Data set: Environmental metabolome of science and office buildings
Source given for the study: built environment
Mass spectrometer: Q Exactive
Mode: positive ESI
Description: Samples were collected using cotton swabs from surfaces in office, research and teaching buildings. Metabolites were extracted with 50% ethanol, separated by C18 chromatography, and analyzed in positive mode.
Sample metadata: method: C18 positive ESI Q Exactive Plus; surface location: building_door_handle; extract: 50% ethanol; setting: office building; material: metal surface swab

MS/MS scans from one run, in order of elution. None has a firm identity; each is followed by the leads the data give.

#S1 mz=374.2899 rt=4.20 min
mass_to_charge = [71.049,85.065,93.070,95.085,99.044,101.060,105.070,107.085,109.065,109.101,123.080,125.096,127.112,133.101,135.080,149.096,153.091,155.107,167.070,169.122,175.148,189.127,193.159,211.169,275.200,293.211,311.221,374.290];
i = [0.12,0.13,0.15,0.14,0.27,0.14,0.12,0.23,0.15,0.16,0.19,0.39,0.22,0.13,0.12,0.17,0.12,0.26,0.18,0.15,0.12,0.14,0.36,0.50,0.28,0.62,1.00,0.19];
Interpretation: Best ion formula, uncertain: C20H40NO5+. A better scan would help confirm this.
Peak formulas, by exact mass: 71.049 C4H7O+ | 85.065 C5H9O+ | 93.070 C7H9+ | 95.085 C7H11+ | 99.044 C5H7O2+ | 101.060 C5H9O2+ | 105.070 C8H9+ | 107.085 C8H11+ | 109.065 C7H9O+ | 109.101 C8H13+ | 123.080 C8H11O+ | 125.096 C8H13O+ | 127.112 C8H15O+ | 133.101 C10H13+ | 135.080 C9H11O+ | 149.096 C10H13O+ | 153.091 C9H13O2+ | 155.107 C9H15O2+ | 167.070 C9H11O3+ | 169.122 C10H17O2+ | 175.148 C13H19+ loss of C7H21NO5 | 189.127 C13H17O+ loss of C7H23NO4 | 193.159 C13H21O+ loss of C7H19NO4 | 211.169 C13H23O2+ loss of C7H17NO3 | 275.200 C18H27O2+ loss of C2H13NO3 | 293.211 C18H29O3+ loss of C2H11NO2 | 311.221 C18H31O4+ loss of C2H9NO | 374.290 precursor

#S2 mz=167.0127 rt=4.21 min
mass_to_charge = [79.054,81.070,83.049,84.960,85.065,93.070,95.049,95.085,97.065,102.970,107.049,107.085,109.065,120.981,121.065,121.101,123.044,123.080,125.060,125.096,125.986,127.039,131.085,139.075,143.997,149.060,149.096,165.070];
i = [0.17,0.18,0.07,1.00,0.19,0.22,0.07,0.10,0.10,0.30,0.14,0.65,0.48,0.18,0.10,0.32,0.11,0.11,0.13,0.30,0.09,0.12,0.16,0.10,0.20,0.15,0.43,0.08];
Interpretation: Reads as calcium adduct ion (CaC5H7N2O2+).

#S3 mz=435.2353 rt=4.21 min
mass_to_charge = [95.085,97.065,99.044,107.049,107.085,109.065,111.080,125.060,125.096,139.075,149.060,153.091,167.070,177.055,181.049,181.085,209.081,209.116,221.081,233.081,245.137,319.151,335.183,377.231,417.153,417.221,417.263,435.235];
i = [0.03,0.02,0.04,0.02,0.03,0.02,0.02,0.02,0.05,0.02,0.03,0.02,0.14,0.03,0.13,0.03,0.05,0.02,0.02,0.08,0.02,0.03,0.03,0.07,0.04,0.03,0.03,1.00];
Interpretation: Best ion formula, uncertain: C22H36NaO7+.
Peak formulas, by exact mass: 95.085 C7H11+ | 97.065 C6H9O+ | 99.044 C5H7O2+ | 107.049 C7H7O+ | 107.085 C8H11+ | 109.065 C7H9O+ | 111.080 C7H11O+ | 125.060 C7H9O2+ | 125.096 C8H13O+ | 139.075 C8H11O2+ | 149.060 C9H9O2+ | 153.091 C9H13O2+ | 167.070 C9H11O3+ | 177.055 C10H9O3+ | 181.049 C9H9O4+ | 181.085 C10H13O3+ | 209.081 C11H13O4+ | 209.116 C12H17O3+ | 221.081 C12H13O4+ | 233.081 C13H13O4+ | 319.151 C16H24NaO5+ loss of C6H12O2 | 335.183 C17H28NaO5+ loss of C5H8O2 | 435.235 precursor

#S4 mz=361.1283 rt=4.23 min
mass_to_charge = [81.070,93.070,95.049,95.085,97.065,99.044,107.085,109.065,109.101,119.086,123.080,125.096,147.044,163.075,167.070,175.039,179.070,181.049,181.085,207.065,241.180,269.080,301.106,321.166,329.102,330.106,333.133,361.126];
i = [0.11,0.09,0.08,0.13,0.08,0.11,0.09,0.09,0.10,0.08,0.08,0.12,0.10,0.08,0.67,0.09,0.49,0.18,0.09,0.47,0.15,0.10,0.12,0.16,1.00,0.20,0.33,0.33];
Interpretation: Ion C19H21O7+, likely [M+H]+ of C19H20O7; structure open.
Peak formulas, by exact mass: 81.070 C6H9+ | 93.070 C7H9+ | 95.049 C6H7O+ | 95.085 C7H11+ | 97.065 C6H9O+ | 99.044 C5H7O2+ | 107.085 C8H11+ | 109.065 C7H9O+ | 109.101 C8H13+ | 119.086 C9H11+ | 123.080 C8H11O+ | 125.096 C8H13O+ | 147.044 C9H7O2+ | 163.075 C10H11O2+ loss of C9H10O5 | 167.070 C9H11O3+ loss of C10H10O4 | 175.039 C10H7O3+ loss of C9H14O4 | 179.070 C10H11O3+ loss of C9H10O4 | 181.049 C9H9O4+ loss of C10H12O3 | 181.085 C10H13O3+ loss of C9H8O4 | 207.065 C11H11O4+ loss of C8H10O3 | 269.080 C16H13O4+ loss of C3H8O3 | 301.106 C17H17O5+ loss of C2H4O2 | 329.102 C18H17O6+ loss of CH4O | 333.133 C18H21O6+ loss of CO | 361.126 precursor

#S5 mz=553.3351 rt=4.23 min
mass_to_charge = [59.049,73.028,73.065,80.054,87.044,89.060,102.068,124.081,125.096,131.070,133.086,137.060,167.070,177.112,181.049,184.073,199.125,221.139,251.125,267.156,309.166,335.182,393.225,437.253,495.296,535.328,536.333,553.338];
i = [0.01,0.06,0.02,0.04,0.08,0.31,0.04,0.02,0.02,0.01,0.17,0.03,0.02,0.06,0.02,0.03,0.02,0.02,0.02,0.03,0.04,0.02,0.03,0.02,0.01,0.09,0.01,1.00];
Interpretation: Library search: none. Candidate ion formulas, none certain: C28H50NaO9+, score 0.47. Fragments with one fitting formula: 137.060 C8H9O2+, 133.086 C6H13O3+, 125.096 C8H13O+, 89.060 C4H9O2+, 87.044 C4H7O2+, 73.065 C4H9O+, 73.028 C3H5O2+. Possible markers: 133.086 (polyethylene glycol unit), 89.060 (polyethylene glycol unit).

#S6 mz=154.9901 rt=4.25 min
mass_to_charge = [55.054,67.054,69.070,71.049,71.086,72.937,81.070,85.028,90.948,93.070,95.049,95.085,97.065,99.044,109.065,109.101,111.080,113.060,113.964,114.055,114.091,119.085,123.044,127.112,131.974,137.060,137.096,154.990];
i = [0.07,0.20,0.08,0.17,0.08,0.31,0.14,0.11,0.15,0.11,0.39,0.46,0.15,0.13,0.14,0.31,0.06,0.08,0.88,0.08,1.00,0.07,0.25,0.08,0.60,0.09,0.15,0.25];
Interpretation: Reads as iron adduct ion (FeC4H7N2O+). A better scan would help confirm this.

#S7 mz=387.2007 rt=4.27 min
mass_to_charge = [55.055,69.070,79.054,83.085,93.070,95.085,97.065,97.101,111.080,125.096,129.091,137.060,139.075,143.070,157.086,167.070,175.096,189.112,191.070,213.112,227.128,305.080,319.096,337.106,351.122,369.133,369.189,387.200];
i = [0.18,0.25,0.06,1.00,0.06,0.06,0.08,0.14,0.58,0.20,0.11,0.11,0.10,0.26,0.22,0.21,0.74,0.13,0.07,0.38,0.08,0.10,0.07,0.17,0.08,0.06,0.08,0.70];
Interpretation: Best ion formula, uncertain: C19H31O8+.
Peak formulas, by exact mass: 55.055 C4H7+ | 69.070 C5H9+ | 79.054 C6H7+ | 83.085 C6H11+ | 93.070 C7H9+ | 95.085 C7H11+ | 97.065 C6H9O+ | 97.101 C7H13+ | 111.080 C7H11O+ | 125.096 C8H13O+ | 129.091 C7H13O2+ | 137.060 C8H9O2+ | 139.075 C8H11O2+ | 143.070 C7H11O3+ | 157.086 C8H13O3+ | 167.070 C9H11O3+ | 175.096 C8H15O4+ | 189.112 C9H17O4+ loss of C10H14O4 | 191.070 C11H11O3+ loss of C8H20O5 | 213.112 C11H17O4+ loss of C8H14O4 | 227.128 C12H19O4+ loss of C7H12O4 | 369.189 C19H29O7+ loss of H2O | 387.200 precursor

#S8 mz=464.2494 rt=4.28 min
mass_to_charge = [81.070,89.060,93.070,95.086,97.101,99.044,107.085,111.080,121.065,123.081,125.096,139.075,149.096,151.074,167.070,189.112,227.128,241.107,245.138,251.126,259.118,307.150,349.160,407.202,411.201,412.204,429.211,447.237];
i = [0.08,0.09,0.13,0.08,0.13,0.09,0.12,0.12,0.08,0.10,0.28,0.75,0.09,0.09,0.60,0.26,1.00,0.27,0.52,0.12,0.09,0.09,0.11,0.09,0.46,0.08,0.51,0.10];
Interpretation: Best ion formula, uncertain: C21H38NO10+.
Peak formulas, by exact mass: 81.070 C6H9+ | 89.060 C4H9O2+ | 93.070 C7H9+ | 95.086 C7H11+ | 97.101 C7H13+ | 99.044 C5H7O2+ | 107.085 C8H11+ | 111.080 C7H11O+ | 121.065 C8H9O+ | 123.081 C8H11O+ | 125.096 C8H13O+ | 139.075 C8H11O2+ | 149.096 C10H13O+ | 167.070 C9H11O3+ | 189.112 C9H17O4+ | 227.128 C12H19O4+ | 241.107 C12H17O5+ | 245.138 C12H21O5+ | 259.118 C12H19O6+ | 411.201 C21H31O8+ loss of 2 H2O + NH3 | 429.211 C21H33O9+ loss of H2O + NH3

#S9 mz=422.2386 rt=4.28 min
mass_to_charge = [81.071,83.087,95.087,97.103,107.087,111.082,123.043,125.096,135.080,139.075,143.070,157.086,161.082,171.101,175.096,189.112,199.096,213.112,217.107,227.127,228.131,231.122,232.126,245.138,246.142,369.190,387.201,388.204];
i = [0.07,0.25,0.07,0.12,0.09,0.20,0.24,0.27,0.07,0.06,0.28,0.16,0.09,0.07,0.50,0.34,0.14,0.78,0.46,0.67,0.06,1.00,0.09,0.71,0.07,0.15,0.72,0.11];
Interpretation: Best ion formula, uncertain: C19H36NO9+.
Peak formulas, by exact mass: 123.043 C7H7O2+ | 125.096 C8H13O+ | 135.080 C9H11O+ | 139.075 C8H11O2+ | 143.070 C7H11O3+ | 157.086 C8H13O3+ | 171.101 C9H15O3+ | 175.096 C8H15O4+ | 189.112 C9H17O4+ | 199.096 C10H15O4+ | 213.112 C11H17O4+ | 217.107 C10H17O5+ | 227.127 C12H19O4+ loss of C7H17NO5 | 231.122 C11H19O5+ loss of C8H17NO4 | 245.138 C12H21O5+ loss of C7H15NO4 | 369.190 C19H29O7+ loss of 2 H2O + NH3 | 387.201 C19H31O8+ loss of H2O + NH3

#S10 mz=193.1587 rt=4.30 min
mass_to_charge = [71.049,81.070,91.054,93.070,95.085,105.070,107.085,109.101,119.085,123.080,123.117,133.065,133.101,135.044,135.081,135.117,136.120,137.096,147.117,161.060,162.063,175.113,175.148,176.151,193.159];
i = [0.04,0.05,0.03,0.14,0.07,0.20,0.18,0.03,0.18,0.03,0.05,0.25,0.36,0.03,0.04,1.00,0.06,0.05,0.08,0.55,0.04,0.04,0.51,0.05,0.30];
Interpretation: Ion C13H21O+, likely [M+H]+ of C13H20O; structure open.
Chance of each structure for C13H20O [M+H]+: 1-(3-methyl-6-prop-1-en-2-ylcyclohex-2-en-1-yl)propan-2-one, C=C(C)C1CCC(C)=CC1CC(C)=O: 0.08 | CC(=O)CCC1=C(C)C=CCC1(C)C: 0.08 | something else: 0.84
Peak formulas, by exact mass: 81.070 C6H9+ loss of C7H12O | 93.070 C7H9+ loss of C6H12O | 95.085 C7H11+ loss of C6H10O | 105.070 C8H9+ loss of C5H12O | 107.085 C8H11+ loss of C5H10O | 119.085 C9H11+ loss of C4H10O | 123.117 C9H15+ loss of C4H6O | 133.101 C10H13+ loss of C3H8O | 135.081 C9H11O+ loss of C4H10 | 135.117 C10H15+ loss of C3H6O | 137.096 C9H13O+ loss of C4H8 | 147.117 C11H15+ loss of C2H6O | 175.148 C13H19+ loss of H2O | 193.159 precursor

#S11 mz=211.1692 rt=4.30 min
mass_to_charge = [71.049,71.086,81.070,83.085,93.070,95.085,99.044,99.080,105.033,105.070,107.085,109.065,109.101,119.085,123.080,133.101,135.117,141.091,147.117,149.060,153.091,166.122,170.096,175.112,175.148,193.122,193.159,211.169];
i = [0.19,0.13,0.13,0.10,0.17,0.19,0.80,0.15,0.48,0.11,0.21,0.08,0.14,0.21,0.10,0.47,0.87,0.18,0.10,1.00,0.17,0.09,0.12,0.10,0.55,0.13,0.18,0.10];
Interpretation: Ion C13H23O2+, likely [M+H]+ of C13H22O2; structure open.
Peak formulas, by exact mass: 71.049 C4H7O+ loss of C9H16O | 71.086 C5H11+ loss of C8H12O2 | 81.070 C6H9+ loss of C7H14O2 | 83.085 C6H11+ loss of C7H12O2 | 93.070 C7H9+ loss of C6H14O2 | 95.085 C7H11+ loss of C6H12O2 | 99.044 C5H7O2+ loss of C8H16 | 99.080 C6H11O+ loss of C7H12O | 105.070 C8H9+ loss of C5H14O2 | 107.085 C8H11+ loss of C5H12O2 | 109.065 C7H9O+ loss of C6H14O | 109.101 C8H13+ loss of C5H10O2 | 123.080 C8H11O+ loss of C5H12O | 133.101 C10H13+ loss of C3H10O2 | 135.117 C10H15+ loss of C3H8O2 | 141.091 C8H13O2+ loss of C5H10 | 147.117 C11H15+ loss of C2H8O2 | 153.091 C9H13O2+ loss of C4H10 | 175.148 C13H19+ loss of 2 H2O | 193.159 C13H21O+ loss of H2O | 211.169 precursor

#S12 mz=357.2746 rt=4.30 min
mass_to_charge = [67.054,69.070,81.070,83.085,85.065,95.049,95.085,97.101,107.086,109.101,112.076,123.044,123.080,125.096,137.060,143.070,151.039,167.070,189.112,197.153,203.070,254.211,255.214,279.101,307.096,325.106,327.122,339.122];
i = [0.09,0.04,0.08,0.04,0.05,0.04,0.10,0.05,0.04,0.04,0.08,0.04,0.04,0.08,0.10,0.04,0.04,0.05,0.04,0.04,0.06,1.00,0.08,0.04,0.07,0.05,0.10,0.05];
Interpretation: Best ion formula, uncertain: C19H37N2O4+.
Chance of each structure for C19H36N2O4 [M+H]+: CCCCCCCC(=O)CCCC(=O)NCCC[N+](C)(C)CC(=O)[O-] (in silico): 0.11 | something else: 0.89
Peak formulas, by exact mass: 67.054 C5H7+ | 81.070 C6H9+ | 83.085 C6H11+ | 85.065 C5H9O+ | 95.049 C6H7O+ | 95.085 C7H11+ | 97.101 C7H13+ | 112.076 C6H10NO+ | 123.080 C8H11O+ | 125.096 C8H13O+ | 137.060 C8H9O2+ | 151.039 C8H7O3+ | 167.070 C9H11O3+ loss of C10H26N2O | 189.112 C9H17O4+ loss of C10H20N2 | 254.211 C15H28NO2+ loss of C4H9NO2

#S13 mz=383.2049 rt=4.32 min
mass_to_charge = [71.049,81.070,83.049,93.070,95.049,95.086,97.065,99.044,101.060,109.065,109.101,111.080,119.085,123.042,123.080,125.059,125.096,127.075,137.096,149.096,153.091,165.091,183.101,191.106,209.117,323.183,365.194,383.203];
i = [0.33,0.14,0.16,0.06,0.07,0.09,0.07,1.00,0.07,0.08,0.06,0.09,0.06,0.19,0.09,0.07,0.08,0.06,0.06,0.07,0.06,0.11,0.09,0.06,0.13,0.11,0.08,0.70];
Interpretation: Best ion formula, uncertain: C18H32NaO7+. This ion alone may not settle the call.
Peak formulas, by exact mass: 71.049 C4H7O+ | 81.070 C6H9+ | 83.049 C5H7O+ | 93.070 C7H9+ | 95.049 C6H7O+ | 95.086 C7H11+ | 97.065 C6H9O+ | 99.044 C5H7O2+ | 101.060 C5H9O2+ | 109.065 C7H9O+ | 109.101 C8H13+ | 111.080 C7H11O+ | 119.085 C9H11+ | 123.042 C5H8NaO2+ | 123.080 C8H11O+ | 125.059 C7H9O2+ | 125.096 C8H13O+ | 127.075 C7H11O2+ | 137.096 C9H13O+ | 149.096 C10H13O+ | 153.091 C9H13O2+ | 165.091 C10H13O2+ | 183.101 C10H15O3+ | 191.106 C12H15O2+ loss of C6H17NaO5 | 209.117 C12H17O3+ loss of C6H15NaO4 | 323.183 C16H28NaO5+ loss of C2H4O2 | 365.194 C18H30NaO6+ loss of H2O | 383.203 precursor

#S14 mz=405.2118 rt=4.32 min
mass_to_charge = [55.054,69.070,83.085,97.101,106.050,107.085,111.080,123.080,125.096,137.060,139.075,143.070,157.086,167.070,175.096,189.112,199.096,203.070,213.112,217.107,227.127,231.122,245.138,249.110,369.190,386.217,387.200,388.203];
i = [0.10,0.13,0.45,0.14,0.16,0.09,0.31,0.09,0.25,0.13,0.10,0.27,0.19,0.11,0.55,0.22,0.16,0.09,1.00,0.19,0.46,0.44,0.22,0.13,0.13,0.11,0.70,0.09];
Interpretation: Best ion formula, uncertain: C19H33O9+.
Peak formulas, by exact mass: 55.054 C4H7+ | 69.070 C5H9+ | 83.085 C6H11+ | 97.101 C7H13+ | 107.085 C8H11+ | 111.080 C7H11O+ | 123.080 C8H11O+ | 125.096 C8H13O+ | 137.060 C8H9O2+ | 139.075 C8H11O2+ | 143.070 C7H11O3+ | 157.086 C8H13O3+ | 167.070 C9H11O3+ | 175.096 C8H15O4+ | 189.112 C9H17O4+ | 199.096 C10H15O4+ | 203.070 C12H11O3+ | 213.112 C11H17O4+ loss of C8H16O5 | 217.107 C10H17O5+ loss of C9H16O4 | 227.127 C12H19O4+ loss of C7H14O5 | 231.122 C11H19O5+ loss of C8H14O4 | 245.138 C12H21O5+ loss of C7H12O4 | 369.190 C19H29O7+ loss of 2 H2O | 387.200 C19H31O8+ loss of H2O

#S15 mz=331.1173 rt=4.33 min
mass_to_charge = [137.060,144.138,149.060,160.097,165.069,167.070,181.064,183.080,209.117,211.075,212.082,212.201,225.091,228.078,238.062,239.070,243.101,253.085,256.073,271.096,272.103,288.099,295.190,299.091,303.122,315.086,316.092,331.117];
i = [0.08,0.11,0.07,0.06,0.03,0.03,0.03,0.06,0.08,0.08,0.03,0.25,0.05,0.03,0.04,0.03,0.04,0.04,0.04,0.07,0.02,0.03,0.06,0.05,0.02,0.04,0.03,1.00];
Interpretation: Ion C18H19O6+, likely [M+H]+ of C18H18O6; structure open. A better scan would help confirm this.
Peak formulas, by exact mass: 137.060 C8H9O2+ loss of C10H10O4 | 149.060 C9H9O2+ loss of C9H10O4 | 165.069 C13H9+ loss of C5H10O6 | 167.070 C9H11O3+ loss of C9H8O3 | 181.064 C13H9O+ loss of C5H10O5 | 183.080 C13H11O+ loss of C5H8O5 | 211.075 C14H11O2+ loss of C4H8O4 | 212.082 C14H12O2+• | 225.091 C15H13O2+ loss of C3H6O4 | 228.078 C14H12O3+• | 238.062 C15H10O3+• | 239.070 C15H11O3+ loss of C3H8O3 | 243.101 C15H15O3+ loss of C3H4O3 | 253.085 C16H13O3+ loss of C2H6O3 | 256.073 C15H12O4+• | 271.096 C16H15O4+ loss of C2H4O2 | 288.099 C16H16O5+• | 299.091 C17H15O5+ loss of CH4O | 303.122 C17H19O5+ loss of CO | 315.086 C17H15O6+ loss of CH4 | 331.117 precursor

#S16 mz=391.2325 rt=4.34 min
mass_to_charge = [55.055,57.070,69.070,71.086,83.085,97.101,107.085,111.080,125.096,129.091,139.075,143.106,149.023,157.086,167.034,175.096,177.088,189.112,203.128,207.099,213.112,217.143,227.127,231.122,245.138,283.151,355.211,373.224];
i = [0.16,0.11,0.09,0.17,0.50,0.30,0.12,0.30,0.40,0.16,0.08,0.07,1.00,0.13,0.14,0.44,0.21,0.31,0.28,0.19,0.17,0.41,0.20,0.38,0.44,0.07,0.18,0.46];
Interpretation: Best ion formula, uncertain: C19H35O8+.
Peak formulas, by exact mass: 55.055 C4H7+ | 57.070 C4H9+ | 69.070 C5H9+ | 71.086 C5H11+ | 83.085 C6H11+ | 97.101 C7H13+ | 107.085 C8H11+ | 111.080 C7H11O+ | 125.096 C8H13O+ | 129.091 C7H13O2+ | 139.075 C8H11O2+ | 143.106 C8H15O2+ | 149.023 C8H5O3+ | 157.086 C8H13O3+ | 167.034 C8H7O4+ | 175.096 C8H15O4+ | 189.112 C9H17O4+ | 203.128 C10H19O4+ loss of C9H16O4 | 213.112 C11H17O4+ loss of C8H18O4 | 217.143 C11H21O4+ loss of C8H14O4 | 227.127 C12H19O4+ loss of C7H16O4 | 231.122 C11H19O5+ loss of C8H16O3 | 245.138 C12H21O5+ loss of C7H14O3 | 355.211 C19H31O6+ loss of 2 H2O

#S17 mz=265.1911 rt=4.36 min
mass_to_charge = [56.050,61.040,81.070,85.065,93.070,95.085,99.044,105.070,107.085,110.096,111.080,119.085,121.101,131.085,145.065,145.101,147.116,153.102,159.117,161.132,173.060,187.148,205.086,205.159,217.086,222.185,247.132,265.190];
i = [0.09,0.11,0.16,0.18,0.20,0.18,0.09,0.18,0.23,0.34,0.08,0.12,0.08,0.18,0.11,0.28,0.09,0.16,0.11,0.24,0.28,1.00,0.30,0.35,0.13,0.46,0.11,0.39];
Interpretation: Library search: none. Candidate ion formulas, none certain: C15H25N2O2+, score 0.83. Under C15H25N2O2+: assigned ions: 222.185 C14H24NO+, 205.159 C14H21O+, 187.148 C14H19+, 161.132 C12H17+, 159.117 C12H15+, 153.102 C8H13N2O+, 147.116 C11H15+, 145.101 C11H13+, 145.065 C10H9O+, 131.085 C10H11+, 121.101 C9H13+, 119.085 C9H11+, 111.080 C7H11O+, 110.096 C7H12N+, 107.085 C8H11+, 105.070 C8H9+, 99.044 C5H7O2+, 95.085 C7H11+, 93.070 C7H9+, 85.065 C5H9O+, 81.070 C6H9+, 56.050 C3H6N+. Losses from the precursor: HNCO to 222.185.

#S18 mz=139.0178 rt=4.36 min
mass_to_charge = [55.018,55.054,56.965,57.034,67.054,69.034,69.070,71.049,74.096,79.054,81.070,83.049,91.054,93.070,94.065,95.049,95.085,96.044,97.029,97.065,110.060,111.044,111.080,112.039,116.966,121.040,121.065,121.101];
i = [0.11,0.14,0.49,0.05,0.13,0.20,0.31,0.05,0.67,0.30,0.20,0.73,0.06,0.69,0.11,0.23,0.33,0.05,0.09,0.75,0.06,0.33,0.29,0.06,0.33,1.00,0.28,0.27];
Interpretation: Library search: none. No confident formula. Fragments with one fitting formula: 57.034 C3H5O+, 55.054 C4H7+.

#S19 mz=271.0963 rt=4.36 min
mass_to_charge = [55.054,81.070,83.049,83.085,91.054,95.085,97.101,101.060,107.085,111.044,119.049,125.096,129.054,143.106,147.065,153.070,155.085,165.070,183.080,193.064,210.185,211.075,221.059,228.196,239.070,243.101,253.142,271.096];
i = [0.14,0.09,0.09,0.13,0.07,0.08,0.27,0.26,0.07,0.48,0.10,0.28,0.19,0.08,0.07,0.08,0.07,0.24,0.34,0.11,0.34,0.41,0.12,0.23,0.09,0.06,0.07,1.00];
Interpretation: Ion C16H15O4+, likely [M+H]+ of C16H14O4; structure open.
Chance of each structure for C16H14O4 [M+H]+: COc1cc(C=Cc2ccc(O)c(C=O)c2)ccc1O: 0.11 | COc1cc(C=Cc2ccc(O)cc2)cc(C=O)c1O (in silico): 0.05 | something else: 0.84
Peak formulas, by exact mass: 55.054 C4H7+ | 81.070 C6H9+ loss of C10H6O4 | 83.049 C5H7O+ loss of C11H8O3 | 91.054 C7H7+ loss of C9H8O4 | 101.060 C5H9O2+ loss of C11H6O2 | 107.085 C8H11+ loss of C8H4O4 | 111.044 C6H7O2+ loss of C10H8O2 | 119.049 C8H7O+ loss of C8H8O3 | 129.054 C6H9O3+ loss of C10H6O | 153.070 C12H9+ loss of C4H6O4 | 155.085 C12H11+ loss of C4H4O4 | 165.070 C13H9+ loss of C3H6O4 | 183.080 C13H11O+ loss of C3H4O3 | 193.064 C14H9O+ loss of C2H6O3 | 211.075 C14H11O2+ loss of C2H4O2 | 221.059 C15H9O2+ loss of CH6O2 | 239.070 C15H11O3+ loss of CH4O | 243.101 C15H15O3+ loss of CO | 271.096 precursor
